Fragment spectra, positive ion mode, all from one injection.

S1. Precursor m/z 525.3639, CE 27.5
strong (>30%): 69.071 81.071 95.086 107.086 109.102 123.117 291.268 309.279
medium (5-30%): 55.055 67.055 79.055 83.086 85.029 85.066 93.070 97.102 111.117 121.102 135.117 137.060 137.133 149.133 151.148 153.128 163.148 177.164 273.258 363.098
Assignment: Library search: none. Formula: undetermined. Small ions: 163.148 C12H19+, 153.128 C10H17O+, 151.148 C11H19+, 149.133 C11H17+, 137.133 C10H17+, 135.117 C10H15+, 123.117 C9H15+, 121.102 C9H13+, 111.117 C8H15+, 109.102 C8H13+, 107.086 C8H11+, 97.102 C7H13+, 95.086 C7H11+, 93.070 C7H9+, 85.066 C5H9O+, 85.029 C4H5O2+, 83.086 C6H11+, 81.071 C6H9+.

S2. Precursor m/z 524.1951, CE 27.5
strong (>30%): 193.086 [C11H13O3+] 209.081 [C11H13O4+]
medium (5-30%): 79.055 [C6H7+] 91.055 [C7H7+] 103.055 [C8H7+] 105.070 [C8H9+] 106.042 118.042 [C8H6O+•] 121.065 [C8H9O+] 124.052 133.065 [C9H9O+] 149.060 [C9H9O2+] 150.068 151.075 [C9H11O2+] 153.091 [C9H13O2+] 161.060 [C10H9O2+] 165.091 [C10H13O2+] 177.055 [C10H9O3+] 181.086 [C10H13O3+] 223.042 [C11H11O3S+] 259.998 [C9H8O7S+•] 362.059
weak (<5%): 93.034 [C6H5O+] 107.050 [C7H7O+] 135.081 [C9H11O+] 137.060 [C8H9O2+] 162.970 167.070 [C9H11O3+]
Assignment: Best ion formula, uncertain: C25H34NO9S+.

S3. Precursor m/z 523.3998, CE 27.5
strong (>30%): 57.071 [C4H9+] 81.034 [C5H5O+] 193.123 [C12H17O2+] 523.400 [C31H55O6+ precursor]
medium (5-30%): 55.055 [C4H7+] 67.055 [C5H7+] 69.071 [C5H9+] 71.086 [C5H11+] 79.055 [C6H7+] 81.071 [C6H9+] 83.086 [C6H11+] 85.029 [C4H5O2+] 85.102 [C6H13+] 91.055 [C7H7+] 93.070 [C7H9+] 95.050 [C6H7O+] 95.086 [C7H11+] 105.070 [C8H9+] 109.102 [C8H13+] 119.086 [C9H11+] 129.070 [C10H9+] 147.117 [C11H15+] 157.101 [C12H13+] 175.112 [C12H15O+] 211.133 [C12H19O3+] 267.159 [C15H23O4+] 313.274 [C19H37O3+] 505.393
Assignment: Best ion formula, uncertain: C31H55O6+.

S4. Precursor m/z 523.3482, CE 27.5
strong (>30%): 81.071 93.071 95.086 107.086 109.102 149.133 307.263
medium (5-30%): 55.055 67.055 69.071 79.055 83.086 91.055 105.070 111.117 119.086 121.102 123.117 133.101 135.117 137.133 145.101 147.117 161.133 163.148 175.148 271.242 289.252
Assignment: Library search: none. Formula: undetermined. Small ions: 163.148 C12H19+, 161.133 C12H17+, 149.133 C11H17+, 147.117 C11H15+, 145.101 C11H13+, 137.133 C10H17+, 135.117 C10H15+, 133.101 C10H13+, 123.117 C9H15+, 121.102 C9H13+, 119.086 C9H11+, 111.117 C8H15+, 109.102 C8H13+, 107.086 C8H11+, 105.070 C8H9+, 95.086 C7H11+, 93.071 C7H9+, 91.055 C7H7+, 81.071 C6H9+.

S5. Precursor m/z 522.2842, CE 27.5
strong (>30%): 184.073 [C5H15NO4P+] 337.274 [C21H37O3+]
medium (5-30%): 55.055 [C4H7+] 57.034 [C3H5O+] 67.055 [C5H7+] 69.071 [C5H9+] 81.071 [C6H9+] 83.086 [C6H11+] 86.097 [C5H12N+] 88.040 [C3H6NO2+] 93.070 [C7H9+] 95.086 [C7H11+] 98.985 [H4O4P+] 109.102 [C8H13+] 125.000 [C2H6O4P+] 185.077 186.078
weak (<5%): 60.082 79.055 [C6H7+] 87.100 91.055 [C7H7+] 97.102 105.070 107.086 119.086 121.102 123.117 133.101
Assignment: A weak lead: LPS 18:2, C24H44NO9P, [M+H]+.

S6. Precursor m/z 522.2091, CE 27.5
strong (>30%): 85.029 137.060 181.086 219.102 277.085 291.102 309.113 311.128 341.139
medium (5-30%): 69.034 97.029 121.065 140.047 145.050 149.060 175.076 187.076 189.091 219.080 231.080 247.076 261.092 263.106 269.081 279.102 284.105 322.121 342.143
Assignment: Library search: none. Formula: undetermined. Small ions: 121.065 C8H9O+, 97.029 C5H5O2+, 85.029 C4H5O2+.

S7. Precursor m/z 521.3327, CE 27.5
strong (>30%): 67.055 [C5H7+] 81.071 [C6H9+] 93.071 [C7H9+] 95.086 [C7H11+] 109.102 [C8H13+] 121.101 [C9H13+] 160.973 256.004 257.007 258.001 305.248 359.075 360.070
medium (5-30%): 69.034 [C4H5O+] 69.071 [C5H9+] 70.041 85.029 [C4H5O2+] 105.070 [C8H9+] 107.086 [C8H11+] 119.086 [C9H11+] 123.117 [C9H15+] 147.117 [C11H15+] 149.132 [C11H17+] 158.977 [CH3O9+] 191.143 [C13H19O+] 192.147 287.237 323.259 [C20H35O3+]
Assignment: Best ion formula, uncertain: C26H49O10+.

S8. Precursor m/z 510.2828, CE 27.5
strong (>30%): 369.263
medium (5-30%): 55.055 57.034 67.055 69.071 71.086 79.055 81.071 83.086 91.055 93.070 95.086 99.081 105.070 107.086 111.081 119.086 121.101 133.101 147.117 165.128 277.216 295.227 351.253
weak (<5%): 97.065 109.101 123.117 510.281
Assignment: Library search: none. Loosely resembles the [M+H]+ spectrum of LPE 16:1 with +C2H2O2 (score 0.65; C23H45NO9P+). Tentative formulas, best first: C23H45NO9P+ (score 0.33, explains 81%); C28H41NNaO6+ (score 0.12, explains 81%). Neutral losses: C2H8NO4P to 369.263. Small ions: 165.128 C11H17O+, 147.117 C11H15+, 133.101 C10H13+, 121.101 C9H13+, 119.086 C9H11+, 111.081 C7H11O+, 107.086 C8H11+, 105.070 C8H9+, 99.081 C6H11O+, 95.086 C7H11+, 93.070 C7H9+, 91.055 C7H7+, 83.086 C6H11+, 81.071 C6H9+, 79.055 C6H7+.

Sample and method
Source given for the study: Macadamia ternifolia
Acquired on: Q Exactive
Title: Reference metabolome of Macadamia ternifolia, several tissues, redundant spectra removed
